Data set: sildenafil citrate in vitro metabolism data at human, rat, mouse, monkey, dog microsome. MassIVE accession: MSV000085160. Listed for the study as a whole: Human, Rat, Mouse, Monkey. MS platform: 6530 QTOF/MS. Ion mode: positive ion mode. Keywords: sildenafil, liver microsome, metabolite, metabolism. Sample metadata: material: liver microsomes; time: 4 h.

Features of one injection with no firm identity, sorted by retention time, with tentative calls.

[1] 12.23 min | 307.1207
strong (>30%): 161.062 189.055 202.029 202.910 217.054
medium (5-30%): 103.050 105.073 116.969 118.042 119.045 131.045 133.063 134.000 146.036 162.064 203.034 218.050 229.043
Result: Neutral losses: C6H10O4 to 161.062. By mass alone: 103.050 C3H7N2O2+.

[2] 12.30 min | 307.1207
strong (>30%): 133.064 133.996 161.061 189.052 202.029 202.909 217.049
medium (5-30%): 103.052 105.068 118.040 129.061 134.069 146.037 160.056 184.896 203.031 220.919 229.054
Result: Neutral losses: C6H10O4 to 161.061. By mass alone: 118.040 C6H4N3+.

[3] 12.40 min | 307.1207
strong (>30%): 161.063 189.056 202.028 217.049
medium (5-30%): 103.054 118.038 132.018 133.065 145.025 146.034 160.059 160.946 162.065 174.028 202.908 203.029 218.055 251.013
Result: Neutral losses: C6H10O4 to 161.063. By mass alone: 103.054 C8H7+.

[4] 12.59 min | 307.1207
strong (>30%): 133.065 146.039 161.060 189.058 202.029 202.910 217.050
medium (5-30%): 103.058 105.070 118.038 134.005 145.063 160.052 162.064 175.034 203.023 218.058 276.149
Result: By mass alone: 133.065 C9H9O+, 105.070 C8H9+.

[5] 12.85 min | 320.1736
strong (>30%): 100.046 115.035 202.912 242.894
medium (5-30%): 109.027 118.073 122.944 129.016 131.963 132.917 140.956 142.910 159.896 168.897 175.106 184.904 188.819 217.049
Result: No confident match or formula.

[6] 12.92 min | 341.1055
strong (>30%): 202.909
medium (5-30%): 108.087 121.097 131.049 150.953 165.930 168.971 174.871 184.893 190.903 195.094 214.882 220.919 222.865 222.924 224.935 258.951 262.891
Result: By mass alone: 131.049 C9H7O+, 121.097 C4H13N2O2+.

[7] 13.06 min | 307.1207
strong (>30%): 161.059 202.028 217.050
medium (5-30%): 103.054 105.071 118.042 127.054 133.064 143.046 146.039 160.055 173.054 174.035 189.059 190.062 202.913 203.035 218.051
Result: By mass alone: 103.054 C8H7+.

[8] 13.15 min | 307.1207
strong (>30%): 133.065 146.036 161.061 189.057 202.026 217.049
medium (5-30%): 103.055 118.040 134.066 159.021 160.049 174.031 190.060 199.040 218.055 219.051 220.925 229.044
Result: Neutral losses: C6H10O4 to 161.061. By mass alone: 133.065 C9H9O+, 103.055 C8H7+.

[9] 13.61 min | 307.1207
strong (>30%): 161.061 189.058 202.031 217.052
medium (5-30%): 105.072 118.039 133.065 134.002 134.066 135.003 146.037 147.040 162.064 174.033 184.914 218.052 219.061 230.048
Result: Neutral losses: C6H10O4 to 161.061. Formula candidates: C17H15N4O2+ (45% of fragment height).

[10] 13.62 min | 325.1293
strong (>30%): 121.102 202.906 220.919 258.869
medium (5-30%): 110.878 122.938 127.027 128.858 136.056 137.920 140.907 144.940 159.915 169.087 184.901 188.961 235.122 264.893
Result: By mass alone: 169.087 C9H13O3+, 121.102 C9H13+.

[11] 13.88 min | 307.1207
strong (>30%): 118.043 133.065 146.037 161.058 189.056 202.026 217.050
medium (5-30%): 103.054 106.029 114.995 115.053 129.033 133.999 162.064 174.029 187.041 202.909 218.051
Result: By mass alone: 133.065 C9H9O+.

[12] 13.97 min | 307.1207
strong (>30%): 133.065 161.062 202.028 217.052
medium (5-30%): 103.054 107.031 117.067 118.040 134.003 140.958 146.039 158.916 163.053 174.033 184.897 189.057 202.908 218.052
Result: Neutral losses: C6H10O4 to 161.062. By mass alone: 103.054 C8H7+.

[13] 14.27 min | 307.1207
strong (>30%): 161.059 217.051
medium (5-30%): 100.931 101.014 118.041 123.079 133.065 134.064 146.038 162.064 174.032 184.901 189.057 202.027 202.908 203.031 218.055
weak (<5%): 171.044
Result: By mass alone: 133.065 C9H9O+, 118.041 C6H4N3+.

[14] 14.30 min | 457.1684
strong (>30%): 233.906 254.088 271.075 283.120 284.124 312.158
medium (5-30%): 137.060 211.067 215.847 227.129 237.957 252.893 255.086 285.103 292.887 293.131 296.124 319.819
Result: Neutral losses: C8H13NO5 to 254.088. By mass alone: 137.060 C8H9O2+.

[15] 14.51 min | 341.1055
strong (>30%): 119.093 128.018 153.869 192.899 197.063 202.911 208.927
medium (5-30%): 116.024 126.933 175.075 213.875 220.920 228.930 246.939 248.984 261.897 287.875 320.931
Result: Unassigned.
